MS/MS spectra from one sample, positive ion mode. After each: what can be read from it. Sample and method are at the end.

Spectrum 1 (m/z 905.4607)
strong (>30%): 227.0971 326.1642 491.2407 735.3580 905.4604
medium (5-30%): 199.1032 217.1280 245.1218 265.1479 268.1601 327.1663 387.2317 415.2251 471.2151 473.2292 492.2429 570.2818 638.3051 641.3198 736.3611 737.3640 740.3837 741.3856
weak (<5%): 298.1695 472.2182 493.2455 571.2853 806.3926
Tentatively CC(NC(=O)C(NC(=O)C(N)Cc1ccccc1)C(C)C)C(=O)N1CCCC1C(=O)NC(Cc1ccccc1)C(=O)N1CCCC1C(=O)NC(CCC(=O)O)C(=O)NC(C(=O)O)C(C)C or a related isomer (C46H64N8O11, [M+H]+). Class: Carboxylic acids and derivatives. A better scan would help confirm this. Eluted at 4.1 min.
Possible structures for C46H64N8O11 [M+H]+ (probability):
0.57 CC(NC(=O)C(NC(=O)C(N)Cc1ccccc1)C(C)C)C(=O)N1CCCC1C(=O)NC(Cc1ccccc1)C(=O)N1CCCC1C(=O)NC(CCC(=O)O)C(=O)NC(C(=O)O)C(C)C
0.43 not listed
Fragment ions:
217.1280 C8H17N4O3+
298.1695 C9H24N5O6+
905.4604 C46H65N8O11+ precursor

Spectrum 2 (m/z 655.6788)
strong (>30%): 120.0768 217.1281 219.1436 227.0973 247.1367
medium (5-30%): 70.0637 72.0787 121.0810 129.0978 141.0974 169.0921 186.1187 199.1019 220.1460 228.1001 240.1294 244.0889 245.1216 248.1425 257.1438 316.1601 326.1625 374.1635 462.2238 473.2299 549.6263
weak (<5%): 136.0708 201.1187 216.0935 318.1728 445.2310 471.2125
Small ions: 72.0787 C4H10N+, 70.0637 C4H8N+. Eluted at 4.1 min.

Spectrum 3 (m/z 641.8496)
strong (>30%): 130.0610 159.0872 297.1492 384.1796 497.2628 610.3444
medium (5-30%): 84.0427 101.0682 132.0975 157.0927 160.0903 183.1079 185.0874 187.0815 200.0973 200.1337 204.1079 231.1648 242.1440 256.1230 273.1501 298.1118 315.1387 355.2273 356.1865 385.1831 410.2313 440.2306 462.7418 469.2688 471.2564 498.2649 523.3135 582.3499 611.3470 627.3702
Small ions: 101.0682 C4H9N2O+. Eluted at 4.2 min.

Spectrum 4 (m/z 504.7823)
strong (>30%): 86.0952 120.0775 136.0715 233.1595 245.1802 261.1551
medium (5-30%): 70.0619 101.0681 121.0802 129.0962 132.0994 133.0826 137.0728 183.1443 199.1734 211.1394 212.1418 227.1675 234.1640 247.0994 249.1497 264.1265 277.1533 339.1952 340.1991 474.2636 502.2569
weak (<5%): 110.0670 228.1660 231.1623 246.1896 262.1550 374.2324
Small ions: 101.0681 C4H9N2O+, 86.0952 C5H12N+. Often a marker: 86.0952 (leucine or isoleucine immonium); isomers are possible. Eluted at 4.3 min.

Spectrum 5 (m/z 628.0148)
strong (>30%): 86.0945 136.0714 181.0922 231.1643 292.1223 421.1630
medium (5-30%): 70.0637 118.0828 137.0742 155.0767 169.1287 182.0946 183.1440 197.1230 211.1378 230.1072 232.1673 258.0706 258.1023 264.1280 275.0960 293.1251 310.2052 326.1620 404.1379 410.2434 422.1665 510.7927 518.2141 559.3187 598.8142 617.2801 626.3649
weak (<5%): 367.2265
Small ions: 86.0945 C5H12N+, 70.0637 C4H8N+. Often a marker: 86.0945 (leucine or isoleucine immonium); isomers are possible. Eluted at 4.4 min.

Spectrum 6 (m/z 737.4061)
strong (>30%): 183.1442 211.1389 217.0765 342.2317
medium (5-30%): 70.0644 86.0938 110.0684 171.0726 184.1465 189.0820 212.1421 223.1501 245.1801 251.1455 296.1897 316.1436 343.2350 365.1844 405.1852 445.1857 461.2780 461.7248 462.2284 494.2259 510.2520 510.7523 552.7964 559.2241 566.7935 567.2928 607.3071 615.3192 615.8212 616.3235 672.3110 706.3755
Small ions: 86.0938 C5H12N+, 70.0644 C4H8N+. Eluted at 4.4 min.

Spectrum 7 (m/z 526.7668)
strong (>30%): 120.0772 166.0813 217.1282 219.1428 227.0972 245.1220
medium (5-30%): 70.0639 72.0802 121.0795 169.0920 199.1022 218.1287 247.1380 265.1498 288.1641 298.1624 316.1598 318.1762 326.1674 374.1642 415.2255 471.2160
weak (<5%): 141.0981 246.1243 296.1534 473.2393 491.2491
Small ions: 72.0802 C4H10N+, 70.0639 C4H8N+. Eluted at 4.4 min.

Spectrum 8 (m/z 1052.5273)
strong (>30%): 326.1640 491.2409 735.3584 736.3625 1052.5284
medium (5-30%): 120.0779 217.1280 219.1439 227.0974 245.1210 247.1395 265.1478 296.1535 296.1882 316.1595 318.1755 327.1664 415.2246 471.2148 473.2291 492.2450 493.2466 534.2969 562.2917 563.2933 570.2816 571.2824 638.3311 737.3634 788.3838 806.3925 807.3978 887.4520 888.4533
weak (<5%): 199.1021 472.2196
Tentatively CC(NC(=O)C(NC(=O)C(N)Cc1ccccc1)C(C)C)C(=O)N1CCCC1C(=O)NC(Cc1ccccc1)C(=O)N1CCCC1C(=O)NC(CCC(=O)O)C(=O)NC(C(=O)NC(Cc1ccccc1)C(=O)O)C(C)C or a related isomer (C55H73N9O12, [M+H]+). Class: Carboxylic acids and derivatives. A better scan would help confirm this. Eluted at 4.5 min.
Possible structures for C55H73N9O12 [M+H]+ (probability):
0.61 CC(NC(=O)C(NC(=O)C(N)Cc1ccccc1)C(C)C)C(=O)N1CCCC1C(=O)NC(Cc1ccccc1)C(=O)N1CCCC1C(=O)NC(CCC(=O)O)C(=O)NC(C(=O)NC(Cc1ccccc1)C(=O)O)C(C)C
0.39 not listed
Fragment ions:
217.1280 C8H17N4O3+
219.1439 C8H19N4O3+
1052.5284 C55H74N9O12+ precursor

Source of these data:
Sample origin: Mus musculus
Mass spectrometer: impact
Preparation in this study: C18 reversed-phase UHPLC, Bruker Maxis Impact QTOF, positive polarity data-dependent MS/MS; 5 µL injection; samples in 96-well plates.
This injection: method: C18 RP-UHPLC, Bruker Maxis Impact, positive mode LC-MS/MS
